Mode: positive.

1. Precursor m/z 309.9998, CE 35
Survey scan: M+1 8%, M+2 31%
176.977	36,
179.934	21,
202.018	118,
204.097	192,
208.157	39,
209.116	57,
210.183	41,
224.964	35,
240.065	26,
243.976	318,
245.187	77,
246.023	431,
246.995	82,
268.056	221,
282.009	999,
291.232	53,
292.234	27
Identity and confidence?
Likely inorganic or metal-containing ion. A better scan would help confirm this. Elutes at 370 s.

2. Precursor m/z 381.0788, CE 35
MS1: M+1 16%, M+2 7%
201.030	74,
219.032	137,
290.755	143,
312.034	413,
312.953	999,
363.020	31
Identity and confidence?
Likely inorganic or metal-containing ion. A better scan would help confirm this. Elutes at 375 s.

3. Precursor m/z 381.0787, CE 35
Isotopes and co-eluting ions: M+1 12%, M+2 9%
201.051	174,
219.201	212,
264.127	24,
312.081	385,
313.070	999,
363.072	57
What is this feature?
Likely inorganic or metal-containing ion. A better scan would help confirm this. Elutes at 387 s.

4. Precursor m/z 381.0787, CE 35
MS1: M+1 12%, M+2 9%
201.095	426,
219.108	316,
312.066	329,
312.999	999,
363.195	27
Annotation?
Likely inorganic or metal-containing ion. A better scan would help confirm this. Elutes at 381 s.

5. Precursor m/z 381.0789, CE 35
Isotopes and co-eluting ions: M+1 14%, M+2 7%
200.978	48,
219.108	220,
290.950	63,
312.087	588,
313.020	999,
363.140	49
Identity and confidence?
Likely inorganic or metal-containing ion. A better scan would help confirm this. Elutes at 378 s.

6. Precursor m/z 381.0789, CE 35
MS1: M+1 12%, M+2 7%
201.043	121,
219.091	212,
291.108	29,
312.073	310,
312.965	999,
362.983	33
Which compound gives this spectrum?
Likely inorganic or metal-containing ion. A better scan would help confirm this. Elutes at 379 s.

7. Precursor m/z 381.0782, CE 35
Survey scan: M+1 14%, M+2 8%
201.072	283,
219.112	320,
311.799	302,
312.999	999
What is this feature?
Likely inorganic or metal-containing ion. A better scan would help confirm this. Elutes at 384 s.

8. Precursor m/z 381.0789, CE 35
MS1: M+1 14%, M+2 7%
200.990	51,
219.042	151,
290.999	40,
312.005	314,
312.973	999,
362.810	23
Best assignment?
Likely inorganic or metal-containing ion. A better scan would help confirm this. Elutes at 376 s.

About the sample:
Source given for the study: Brassica oleracea var. capitata
Acquired on: LTQ-FT (Thermo Fisher Scientific)
Run details: organism: Brassica oleracea var. capitata; cultivar: Satsuki Jouou; tissue: leaf
Dataset: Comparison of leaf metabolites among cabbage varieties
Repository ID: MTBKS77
